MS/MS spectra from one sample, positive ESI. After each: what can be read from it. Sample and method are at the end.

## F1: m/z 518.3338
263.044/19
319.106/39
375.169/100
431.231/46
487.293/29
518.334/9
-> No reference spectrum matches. Tentative formulas, best first: C30H49NO4P+ (score 0.24, explains 100%). Losses from the precursor: CH5N to 487.293. tR 359 s.

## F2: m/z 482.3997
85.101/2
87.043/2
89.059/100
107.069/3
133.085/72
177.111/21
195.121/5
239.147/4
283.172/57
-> Likely formula C25H52O7 ([M+NH4]+, ion C25H56NO7+). Likely class: Organooxygen compounds. tR 361 s.
Structure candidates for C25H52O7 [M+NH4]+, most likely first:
- CCCCCCCCCCCCCOCCOCCOCCOCCOCCOCCO: 0.27
- CCCCCCCCCCCC(C)OCCOCCOCCOCCOCCOCCO (in silico): 0.08
- none of these: 0.65

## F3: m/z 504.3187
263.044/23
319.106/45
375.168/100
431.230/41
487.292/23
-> Tentatively CC(C)(C)c1cc2c(c(C(C)(C)C)c1)OP(=O)(O)Oc1c(cc(C(C)(C)C)cc1C(C)(C)C)C2 (C29H43O4P, [M+NH4]+). tR 363 s.
Structure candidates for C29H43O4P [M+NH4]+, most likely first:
- CC(C)(C)c1cc2c(c(C(C)(C)C)c1)OP(=O)(O)Oc1c(cc(C(C)(C)C)cc1C(C)(C)C)C2: 0.63
- none of these: 0.37

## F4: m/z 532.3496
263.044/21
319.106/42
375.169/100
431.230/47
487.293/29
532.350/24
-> Tentative composition C24H54NO9S+. A better scan would help confirm this. tR 364 s.

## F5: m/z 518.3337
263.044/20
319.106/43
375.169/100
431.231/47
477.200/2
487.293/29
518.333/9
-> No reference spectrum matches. Tentative formulas, best first: C32H44N3O3+ (score 0.28, explains 96%). Losses from the precursor: CH5N to 487.293. tR 366 s.

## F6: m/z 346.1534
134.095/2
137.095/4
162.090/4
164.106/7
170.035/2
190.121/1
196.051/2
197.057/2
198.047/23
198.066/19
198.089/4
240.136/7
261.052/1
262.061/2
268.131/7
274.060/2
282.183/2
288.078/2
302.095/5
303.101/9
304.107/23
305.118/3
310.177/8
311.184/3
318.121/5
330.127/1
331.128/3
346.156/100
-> Likely formula C20H24ClNO2 ([M+H]+, ion C20H25ClNO2+). A better scan would help confirm this. tR 367 s.

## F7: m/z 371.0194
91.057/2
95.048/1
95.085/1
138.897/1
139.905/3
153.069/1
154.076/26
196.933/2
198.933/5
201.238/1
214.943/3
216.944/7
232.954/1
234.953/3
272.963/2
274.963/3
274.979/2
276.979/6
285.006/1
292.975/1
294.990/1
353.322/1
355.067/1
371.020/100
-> Likely inorganic or metal-containing ion. tR 368 s.

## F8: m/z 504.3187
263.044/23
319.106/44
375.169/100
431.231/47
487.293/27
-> Tentatively CC(C)(C)c1cc2c(c(C(C)(C)C)c1)OP(=O)(O)Oc1c(cc(C(C)(C)C)cc1C(C)(C)C)C2 (C29H43O4P, [M+NH4]+). tR 369 s.
Structure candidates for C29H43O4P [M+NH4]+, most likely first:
- CC(C)(C)c1cc2c(c(C(C)(C)C)c1)OP(=O)(O)Oc1c(cc(C(C)(C)C)cc1C(C)(C)C)C2: 0.63
- none of these: 0.37

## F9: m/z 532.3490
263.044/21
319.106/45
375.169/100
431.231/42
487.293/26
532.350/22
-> Tentative composition C24H54NO9S+. A better scan would help confirm this. tR 370 s.

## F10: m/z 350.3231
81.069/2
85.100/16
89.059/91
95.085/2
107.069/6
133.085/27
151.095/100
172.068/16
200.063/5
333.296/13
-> Tentatively 2-[2-(2-tridecoxyethoxy)ethoxy]ethanol, CCCCCCCCCCCCCOCCOCCOCCO or a related isomer (C19H40O4, [M+NH4]+). Likely class: Organooxygen compounds. tR 370 s.
Structure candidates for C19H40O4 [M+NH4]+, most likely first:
- 2-[2-(2-tridecoxyethoxy)ethoxy]ethanol, CCCCCCCCCCCCCOCCOCCOCCO: 0.55
- 2-[2-[2-(11-methyldodecoxy)ethoxy]ethoxy]ethanol, CC(C)CCCCCCCCCCOCCOCCOCCO: 0.07
- none of these: 0.38

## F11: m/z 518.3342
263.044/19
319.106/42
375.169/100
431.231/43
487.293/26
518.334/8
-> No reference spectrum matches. Tentative formulas, best first: C30H49NO4P+ (score 0.36, explains 100%). Losses from the precursor: CH5N to 487.293. tR 371 s.

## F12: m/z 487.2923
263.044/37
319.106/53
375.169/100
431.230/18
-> Tentatively CC(C)(C)c1cc2c(c(C(C)(C)C)c1)OP(=O)(O)Oc1c(cc(C(C)(C)C)cc1C(C)(C)C)C2 (C29H43O4P, [M+H]+). Likely class: Organic phosphoric acids and derivatives. tR 372 s.
Structure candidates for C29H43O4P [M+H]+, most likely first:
- CC(C)(C)c1cc2c(c(C(C)(C)C)c1)OP(=O)(O)Oc1c(cc(C(C)(C)C)cc1C(C)(C)C)C2: 0.54
- CC(C)(C)c1ccc2c(C(C)(C)C)c1Cc1c(C(C)(C)C)ccc(c1C(C)(C)C)OP(=O)(O)O2: 0.04
- COP1(=O)Oc2c(cc(C(C)(C)C)cc2C(C)(C)C)-c2cc(C(C)(C)C)cc(C(C)(C)C)c2O1: 0.04
- CC(C)(C)c1cc2c(c(C(C)(C)C)c1)Cc1c(cc(C(C)(C)C)cc1C(C)(C)C)OP(=O)(O)O2: 0.04
- none of these: 0.34

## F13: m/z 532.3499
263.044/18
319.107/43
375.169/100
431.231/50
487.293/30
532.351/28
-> Tentative composition C24H54NO9S+. A better scan would help confirm this. tR 376 s.

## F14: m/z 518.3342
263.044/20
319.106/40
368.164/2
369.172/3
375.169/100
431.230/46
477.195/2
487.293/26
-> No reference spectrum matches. Tentative formulas, best first: C30H49NO4P+ (score 0.22, explains 88%). Losses from the precursor: CH5N to 487.293. tR 378 s.

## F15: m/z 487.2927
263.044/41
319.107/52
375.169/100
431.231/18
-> Tentatively CC(C)(C)c1cc2c(c(C(C)(C)C)c1)OP(=O)(O)Oc1c(cc(C(C)(C)C)cc1C(C)(C)C)C2 (C29H43O4P, [M+H]+). Likely class: Organic phosphoric acids and derivatives. tR 379 s.
Structure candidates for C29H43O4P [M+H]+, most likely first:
- CC(C)(C)c1cc2c(c(C(C)(C)C)c1)OP(=O)(O)Oc1c(cc(C(C)(C)C)cc1C(C)(C)C)C2: 0.54
- CC(C)(C)c1ccc2c(C(C)(C)C)c1Cc1c(C(C)(C)C)ccc(c1C(C)(C)C)OP(=O)(O)O2: 0.04
- COP1(=O)Oc2c(cc(C(C)(C)C)cc2C(C)(C)C)-c2cc(C(C)(C)C)cc(C(C)(C)C)c2O1: 0.04
- CC(C)(C)c1cc2c(c(C(C)(C)C)c1)Cc1c(cc(C(C)(C)C)cc1C(C)(C)C)OP(=O)(O)O2: 0.04
- none of these: 0.34

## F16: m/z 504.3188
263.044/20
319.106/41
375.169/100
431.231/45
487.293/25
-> Tentatively CC(C)(C)c1cc2c(c(C(C)(C)C)c1)OP(=O)(O)Oc1c(cc(C(C)(C)C)cc1C(C)(C)C)C2 (C29H43O4P, [M+NH4]+). tR 381 s.
Structure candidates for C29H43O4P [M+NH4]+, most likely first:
- CC(C)(C)c1cc2c(c(C(C)(C)C)c1)OP(=O)(O)Oc1c(cc(C(C)(C)C)cc1C(C)(C)C)C2: 0.63
- none of these: 0.37

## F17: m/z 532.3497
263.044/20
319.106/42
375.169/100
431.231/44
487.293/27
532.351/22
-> Tentative composition C24H54NO9S+. A better scan would help confirm this. tR 382 s.

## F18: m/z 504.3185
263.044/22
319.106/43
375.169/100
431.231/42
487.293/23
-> Tentatively CC(C)(C)c1cc2c(c(C(C)(C)C)c1)OP(=O)(O)Oc1c(cc(C(C)(C)C)cc1C(C)(C)C)C2 (C29H43O4P, [M+NH4]+). tR 387 s.
Structure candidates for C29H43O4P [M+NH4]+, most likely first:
- CC(C)(C)c1cc2c(c(C(C)(C)C)c1)OP(=O)(O)Oc1c(cc(C(C)(C)C)cc1C(C)(C)C)C2: 0.63
- none of these: 0.37

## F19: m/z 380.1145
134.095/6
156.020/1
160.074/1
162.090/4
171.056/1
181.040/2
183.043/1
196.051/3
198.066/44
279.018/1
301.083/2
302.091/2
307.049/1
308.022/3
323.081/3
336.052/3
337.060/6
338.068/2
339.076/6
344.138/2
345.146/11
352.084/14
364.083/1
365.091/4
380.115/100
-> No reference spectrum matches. Tentative formulas, best first: C20H24Cl2NO2+ (score 0.69, explains 100%). If right, neutral C20H23Cl2NO2, [M+H]+. Losses from the precursor: C2H4 to 352.084. By mass alone: 134.095 C9H12N+. tR 389 s.

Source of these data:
Sample origin: Homo sapiens
MS platform: Q Exactive
Study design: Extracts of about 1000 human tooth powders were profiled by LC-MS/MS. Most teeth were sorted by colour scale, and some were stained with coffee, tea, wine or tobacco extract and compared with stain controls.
Extract: methanol-water (1:1)
Material: tooth powder
Clinical group: no disease reported
Method: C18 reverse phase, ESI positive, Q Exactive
Project: phase2 1000 teeth
Accession: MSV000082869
